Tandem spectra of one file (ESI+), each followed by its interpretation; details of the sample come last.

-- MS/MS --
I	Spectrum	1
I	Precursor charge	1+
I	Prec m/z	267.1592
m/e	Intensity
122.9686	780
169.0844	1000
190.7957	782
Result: Ion formula C15H23O4+; adduct and structure open. A better scan would help confirm this. The spectrum may be mixed. tR 7.0 min. CE 30.

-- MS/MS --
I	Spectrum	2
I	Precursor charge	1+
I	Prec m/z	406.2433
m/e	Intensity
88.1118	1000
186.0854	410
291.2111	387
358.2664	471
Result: Tentative composition C19H36NO8+. A better scan would help confirm this. Much of the strong signal is not assigned to this ion. tR 7.0 min. CE 30.

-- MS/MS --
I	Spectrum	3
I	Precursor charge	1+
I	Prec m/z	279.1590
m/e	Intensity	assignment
57.0697	33
149.0231	1000	C8H5O3+
Result: Ion formula C16H23O4+; adduct and structure open. Class: Benzene and substituted derivatives. A better scan would help confirm this. Confidence 0.98. tR 7.0 min. CE 30.
Possible structures for C16H22O4 [M+H]+ (probability): Dibutyl phthalate, CCCCOC(=O)c1ccccc1C(=O)OCCCC: 0.23; Diisobutyl phthalate, CC(C)COC(=O)c1ccccc1C(=O)OCC(C)C: 0.05; other: 0.72

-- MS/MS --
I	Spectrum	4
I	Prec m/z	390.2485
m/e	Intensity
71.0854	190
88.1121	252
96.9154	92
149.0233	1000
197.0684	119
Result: Small ions: 88.1121 C5H14N+, 71.0854 C5H11+. tR 7.0 min. CE 30.

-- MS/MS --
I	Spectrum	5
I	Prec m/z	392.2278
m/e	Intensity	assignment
57.0698	116	C4H9+
71.0856	162	C5H11+
88.1120	143
97.0650	69	C6H9O+
99.0444	59	C5H7O2+
113.0593	50	C6H9O2+
123.0802	59	C8H11O+
149.0232	1000	C8H5O3+
150.0268	419
159.1364	38
167.0348	123
181.0782	36
337.0241	47
Result: Tentative composition C18H34NO8+. The call may need more than this one scan. Confidence 0.73. The spectrum may be mixed. tR 7.0 min. CE 30.

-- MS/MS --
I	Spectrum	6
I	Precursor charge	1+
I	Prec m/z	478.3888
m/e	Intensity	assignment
59.0603	154
61.9415	80
75.9088	97
88.1119	1000	C5H14N+
111.0809	75	C7H11O+
113.0589	108	C6H9O2+
Result: Ion formula C29H52NO4+; adduct and structure open. Class: Steroids and steroid derivatives. A better scan would help confirm this. Confidence 0.90. The spectrum may be mixed. tR 7.0 min. CE 30.

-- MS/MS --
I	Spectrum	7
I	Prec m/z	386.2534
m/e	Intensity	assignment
88.1119	1000	C5H14N+
100.1121	233	C6H14N+
102.1281	221	C6H16N+
213.8352	222
Result: Tentative composition C20H36NO6+. A better scan would help confirm this. Confidence 0.77. The spectrum may be mixed. tR 7.0 min. CE 30.

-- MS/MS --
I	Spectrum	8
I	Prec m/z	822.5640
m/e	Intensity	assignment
184.0519	34
184.0731	1000	C5H15NO4P+
639.4965	50
Result: Ion C46H81NO9P+, likely [M+H]+ of C46H80NO9P; structure open. Confidence 0.75. tR 7.0 min. CE 30.

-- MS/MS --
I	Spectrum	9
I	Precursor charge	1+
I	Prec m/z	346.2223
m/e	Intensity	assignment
74.0962	559	C4H12N+
88.1119	1000	C5H14N+
109.1010	447	C8H13+
312.9012	558
312.9465	494
Result: Tentative composition C17H32NO6+. A better scan would help confirm this. Confidence 0.89. tR 7.0 min. CE 30.

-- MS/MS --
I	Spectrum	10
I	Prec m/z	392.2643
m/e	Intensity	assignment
57.0699	117	C4H9+
71.0854	158	C5H11+
88.1121	165	C5H14N+
95.0856	62	C7H11+
97.0646	99	C6H9O+
101.0592	82	C5H9O2+
119.1400	44
149.0230	1000	C8H5O3+
150.0262	382
167.0340	88	C8H7O4+
168.0372	69
Result: Tentative composition C19H38NO7+. This ion alone may not settle the call. Confidence 0.62. The spectrum may be mixed. tR 7.0 min. CE 30.

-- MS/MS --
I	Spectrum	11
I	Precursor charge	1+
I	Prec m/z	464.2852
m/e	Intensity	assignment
74.0965	1000	C4H12N+
88.1119	535	C5H14N+
111.0445	446	C6H7O2+
433.4482	412
451.3055	478
Result: Tentative composition C22H42NO9+. This ion alone may not settle the call. Confidence 0.74. tR 7.0 min. CE 30.

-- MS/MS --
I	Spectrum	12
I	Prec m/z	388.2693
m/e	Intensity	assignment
59.0602	250
65.9113	172
88.1118	1000	C5H14N+
123.1500	173
Result: Tentative composition C20H38NO6+. A better scan would help confirm this. Confidence 0.71. The spectrum may be mixed. tR 7.0 min. CE 30.

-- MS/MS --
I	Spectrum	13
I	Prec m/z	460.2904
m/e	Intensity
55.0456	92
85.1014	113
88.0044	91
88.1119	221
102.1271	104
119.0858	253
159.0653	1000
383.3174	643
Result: Small ions: 159.0653 C7H11O4+, 102.1271 C6H16N+, 88.1119 C5H14N+, 85.1014 C6H13+. The spectrum may be mixed. tR 7.0 min. CE 30.

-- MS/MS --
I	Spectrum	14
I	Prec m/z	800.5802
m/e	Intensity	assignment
86.0965	34
184.0521	41
184.0732	1000	C5H15NO4P+
Result: Ion C44H83NO9P+, likely [M+H]+ of C44H82NO9P; structure open. Class: Glycerophospholipids. Confidence 0.72. tR 7.0 min. CE 30.

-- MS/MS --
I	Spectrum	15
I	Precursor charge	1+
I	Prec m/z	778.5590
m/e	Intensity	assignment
86.0964	42	C5H12N+
184.0520	34
184.0731	1000	C5H15NO4P+
Result: Tentative composition C41H81NO10P+. Confidence 0.66. The spectrum may be mixed. tR 7.0 min. CE 30.

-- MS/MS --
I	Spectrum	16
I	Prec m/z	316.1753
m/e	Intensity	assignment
102.0912	818	C5H12NO+
111.0443	1000	C6H7O2+
185.8161	725
262.7679	708
Result: Tentative composition C15H26NO6+. Confidence 0.64. The spectrum may be mixed. tR 7.0 min. CE 30.

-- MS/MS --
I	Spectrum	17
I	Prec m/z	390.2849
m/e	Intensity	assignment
56.9821	58
57.0698	78	C4H9+
59.0602	81
71.0856	158	C5H11+
88.1119	146	C5H14N+
149.0230	1000	C8H5O3+
167.0339	106	C8H7O4+
Result: Tentative composition C20H40NO6+. This ion alone may not settle the call. Confidence 0.80. The spectrum may be mixed. tR 7.0 min. CE 30.

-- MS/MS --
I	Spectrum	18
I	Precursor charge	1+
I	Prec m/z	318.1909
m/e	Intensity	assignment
97.0647	1000	C6H9O+
99.0441	997	C5H7O2+
101.0589	450	C5H9O2+
115.0752	473	C6H11O2+
123.0803	457	C8H11O+
157.0866	411	C8H13O3+
Result: Ion C15H28NO6+, likely [M+NH4]+ of C15H24O6; structure open. Confidence 0.88. tR 7.0 min. CE 30.

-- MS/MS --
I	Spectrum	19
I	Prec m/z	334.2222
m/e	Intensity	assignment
52.9400	308
57.0334	490	C3H5O+
95.0853	395	C7H11+
97.0648	1000	C6H9O+
99.0443	425	C5H7O2+
101.0591	425	C5H9O2+
113.0599	826	C6H9O2+
115.0755	563	C6H11O2+
123.0808	406	C8H11O+
131.0704	471	C6H11O3+
142.9031	310
Result: Ion C16H32NO6+, likely [M+NH4]+ of C16H28O6; structure open. Confidence 0.73. The spectrum may be mixed. tR 7.0 min. CE 30.

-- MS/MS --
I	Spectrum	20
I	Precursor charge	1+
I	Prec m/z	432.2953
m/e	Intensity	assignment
64.9099	172
74.0963	187	C4H12N+
88.1119	1000	C5H14N+
119.0866	164
234.1550	162
Result: Tentative composition C22H42NO7+. A better scan would help confirm this. Confidence 0.88. The spectrum may be mixed. tR 7.0 min. CE 30.

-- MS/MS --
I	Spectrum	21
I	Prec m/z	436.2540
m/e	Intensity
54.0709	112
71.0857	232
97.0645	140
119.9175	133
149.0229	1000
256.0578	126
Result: Small ions: 97.0645 C6H9O+, 71.0857 C5H11+. The spectrum may be mixed. tR 7.0 min. CE 30.

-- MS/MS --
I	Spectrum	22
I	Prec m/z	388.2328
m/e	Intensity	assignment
62.0043	173
88.1117	1000	C5H14N+
152.9680	202
169.0869	268
292.2968	201
Result: Tentative composition C19H34NO7+. A better scan would help confirm this. Confidence 0.84. The spectrum may be mixed. tR 7.0 min. CE 30.

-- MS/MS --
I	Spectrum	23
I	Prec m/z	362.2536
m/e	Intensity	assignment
53.0285	417
88.1119	627	C5H14N+
97.0644	435	C6H9O+
99.0440	1000	C5H7O2+
101.0597	523	C5H9O2+
115.0754	647	C6H11O2+
Result: Tentative composition C18H36NO6+. A better scan would help confirm this. Confidence 0.88. The spectrum may be mixed. tR 7.0 min. CE 30.

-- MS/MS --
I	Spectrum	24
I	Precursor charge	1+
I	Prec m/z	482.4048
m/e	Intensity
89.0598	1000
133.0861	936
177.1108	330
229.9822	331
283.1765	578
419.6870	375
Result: Ion C25H56NO7+, likely [M+NH4]+ of C25H52O7; structure open. Class: Organooxygen compounds. A better scan would help confirm this. Confidence 0.92. tR 7.1 min. CE 30.
Possible structures for C25H52O7 [M+NH4]+ (probability): CCCCCCCCCCCCCOCCOCCOCCOCCOCCOCCO: 0.30; CCCCCCCCCCCC(C)OCCOCCOCCOCCOCCOCCO (in silico): 0.04; CC(C)CCCCCCCCCCOCCOCCOCCOCCOCCOCCO: 0.03; other: 0.63

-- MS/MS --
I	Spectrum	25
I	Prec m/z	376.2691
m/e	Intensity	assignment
59.0604	579
88.1120	1000	C5H14N+
97.0646	395	C6H9O+
113.0596	656	C6H9O2+
Result: Tentative composition C19H38NO6+. A better scan would help confirm this. Confidence 0.74. The spectrum may be mixed. tR 7.1 min. CE 30.

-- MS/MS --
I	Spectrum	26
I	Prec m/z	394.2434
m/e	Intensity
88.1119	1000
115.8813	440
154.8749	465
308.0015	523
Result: Tentative composition C18H36NO8+. This ion alone may not settle the call. Much of the strong signal is not assigned to this ion. The spectrum may be mixed. tR 7.1 min. CE 30.

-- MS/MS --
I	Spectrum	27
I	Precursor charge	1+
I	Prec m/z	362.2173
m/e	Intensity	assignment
59.0602	218
69.0698	202	C5H9+
74.0962	372
88.1119	560
95.0851	207	C7H11+
97.0646	886	C6H9O+
99.0438	1000	C5H7O2+
101.0595	459	C5H9O2+
104.9921	235
111.0803	417	C7H11O+
113.0594	597	C6H9O2+
115.0751	408	C6H11O2+
123.0803	383	C8H11O+
157.0856	209	C8H13O3+
Result: Tentative composition C17H32NO7+. Confidence 0.54. tR 7.1 min. CE 30.

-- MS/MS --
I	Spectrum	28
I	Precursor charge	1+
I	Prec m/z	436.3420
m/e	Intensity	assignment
71.0853	182	C5H11+
97.0644	213	C6H9O+
149.0234	1000	C8H5O3+
167.0350	266
341.7194	138
Result: Ion C26H46NO4+, likely [M+NH4]+ of C26H42O4; structure open. Class: Benzene and substituted derivatives. Confidence 0.71. tR 7.1 min. CE 30.
Possible structures for C26H42O4 [M+NH4]+ (probability): Dinonyl phthalate, CCCCCCCCCOC(=O)c1ccccc1C(=O)OCCCCCCCCC: 0.18; 2-octadecoxycarbonylbenzoic acid, CCCCCCCCCCCCCCCCCCOC(=O)c1ccccc1C(=O)O: 0.07; Octyl decyl phthalate, CCCCCCCCCCOC(=O)c1ccccc1C(=O)OCCCCCCCC: 0.07; other: 0.68

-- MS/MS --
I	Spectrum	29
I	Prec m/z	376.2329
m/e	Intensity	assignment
59.0602	356
88.1120	1000	C5H14N+
90.1253	370
186.0386	389	C7H8NO5+
361.3366	377
Result: Tentative composition C18H34NO7+. A better scan would help confirm this. Confidence 0.83. tR 7.1 min. CE 30.

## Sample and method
Organism or sample type: Caenorhabditis elegans
Mass spectrometer: Thermo Orbitrap ID-X Tribrid
Method: positive mode lipidomics, C18
Medium: NGM plates with OP50, 51 mM NaCl
Genotype: osm-8(dr170) mutant
Time: day 1 adult
Material: whole worms (day 1 adults)
This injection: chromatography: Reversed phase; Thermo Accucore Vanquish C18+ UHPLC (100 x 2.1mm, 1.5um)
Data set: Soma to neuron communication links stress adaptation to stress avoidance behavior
